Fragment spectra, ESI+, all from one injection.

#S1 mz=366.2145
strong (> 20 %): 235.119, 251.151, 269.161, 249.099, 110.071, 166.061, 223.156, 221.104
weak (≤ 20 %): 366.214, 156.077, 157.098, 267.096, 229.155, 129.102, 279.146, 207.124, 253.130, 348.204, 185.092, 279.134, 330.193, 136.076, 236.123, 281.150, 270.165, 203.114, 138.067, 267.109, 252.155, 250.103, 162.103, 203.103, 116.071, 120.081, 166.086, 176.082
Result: [M+H]+ of C17H27N5O4; a weak lead is CCC(C)C(NC(=O)C(Cc1cnc[nH]1)NC(=O)C1CCCN1)C(=O)O or something close to it. Observed at 37 s.
Possible structures for C17H27N5O4 [M+H]+ (probability): 11% CC(C)CC(NC(=O)C(Cc1cnc[nH]1)NC(=O)C1CCCN1)C(=O)O; 6% CCC(C)C(NC(=O)C(Cc1cnc[nH]1)NC(=O)C1CCCN1)C(=O)O; 83% not listed
Fragment ions: 110.071 C5H8N3+; 136.076 C8H10NO+; 138.067 C6H8N3O+; 156.077 C6H10N3O2+; 157.098 C7H13N2O2+; 166.061 C7H8N3O2+; 185.092 C8H13N2O3+; 203.114 C7H15N4O3+; 207.124 C10H15N4O+; 221.104 C10H13N4O2+; 223.156 C11H19N4O+; 229.155 C11H21N2O3+; 235.119 C11H15N4O2+; 249.099 C11H13N4O3+; 251.151 C12H19N4O2+; 253.130 C11H17N4O3+; 267.096 C10H13N5O4+•; 267.109 C11H15N4O4+ loss of C6H13N; 269.161 C12H21N4O3+ loss of C5H7NO; 279.134 C14H19N2O4+ loss of C3H9N3; 279.146 C13H19N4O3+ loss of C4H9NO; 281.150 C14H21N2O4+ loss of C3H7N3; 330.193 C17H24N5O2+ loss of 2 H2O; 348.204 C17H26N5O3+ loss of H2O; 366.214 C17H28N5O4+ (precursor)

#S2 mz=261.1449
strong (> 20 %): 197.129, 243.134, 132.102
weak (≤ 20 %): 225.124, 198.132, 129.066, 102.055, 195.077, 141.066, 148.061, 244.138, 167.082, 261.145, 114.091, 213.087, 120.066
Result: [M+H]+ of C11H20N2O5; a weak lead is Glu-Leu, CC(C)CC(NC(=O)C(N)CCC(=O)O)C(=O)O or something close to it. Observed at 49 s.
Possible structures for C11H20N2O5 [M+H]+ (probability): 34% Glu-Leu, CC(C)CC(NC(=O)C(N)CCC(=O)O)C(=O)O; 5% glutamylisoleucine, CCC(C)C(NC(=O)C(N)CCC(=O)O)C(=O)O; 61% not listed
Fragment ions: 102.055 C4H8NO2+; 129.066 C5H9N2O2+; 132.102 C6H14NO2+; 141.066 C6H9N2O2+; 195.077 C9H11N2O3+ loss of C2H10O2; 197.129 C10H17N2O2+ loss of CH2O2 + H2O; 225.124 C11H17N2O3+ loss of 2 H2O; 243.134 C11H19N2O4+ loss of H2O; 261.145 C11H21N2O5+ (precursor)

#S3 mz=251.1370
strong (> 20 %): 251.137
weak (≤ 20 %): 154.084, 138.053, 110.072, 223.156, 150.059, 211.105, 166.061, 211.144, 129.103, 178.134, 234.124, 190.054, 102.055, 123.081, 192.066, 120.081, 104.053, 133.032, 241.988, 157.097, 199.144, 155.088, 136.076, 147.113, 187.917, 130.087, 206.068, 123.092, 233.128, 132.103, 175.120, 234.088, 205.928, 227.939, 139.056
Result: Ion formula probably C11H20N2NaO3+. Observed at 45 s.
Possible structures for C11H20N2O3 [M+Na]+ (probability): 21% Leucylproline, CC(C)CC(N)C(=O)N1CCCC1C(=O)O; 6% H-Ile-Pro-OH, CCC(C)C(N)C(=O)N1CCCC1C(=O)O; 73% not listed
Fragment ions: 102.055 C4H8NO2+; 120.081 C8H10N+; 123.081 C8H11O+; 136.076 C8H10NO+; 138.053 C5H9NNaO2+; 147.113 C6H15N2O2+; 154.084 C6H13NNaO2+ loss of C5H7NO; 157.097 C7H13N2O2+ loss of C4H7NaO; 199.144 C10H19N2O2+ loss of CHNaO; 211.105 C8H16N2NaO3+ loss of C3H4; 211.144 C11H19N2O2+ loss of HNaO; 251.137 C11H20N2NaO3+ (precursor)

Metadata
Sample origin: Bacillus sp. BK450
Acquired on: Q Exactive
Study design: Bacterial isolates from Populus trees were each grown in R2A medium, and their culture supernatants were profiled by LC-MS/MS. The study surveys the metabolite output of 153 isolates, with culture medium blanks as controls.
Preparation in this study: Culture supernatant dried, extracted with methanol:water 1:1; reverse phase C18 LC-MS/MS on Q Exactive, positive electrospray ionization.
This injection: material: culture supernatant; extract: methanol-water (1:1); medium: R2A; method: C18 reverse phase, positive mode, Q Exactive; strain: Bacillus sp. BK450
Data set: Populus trees 153 microbial isolates
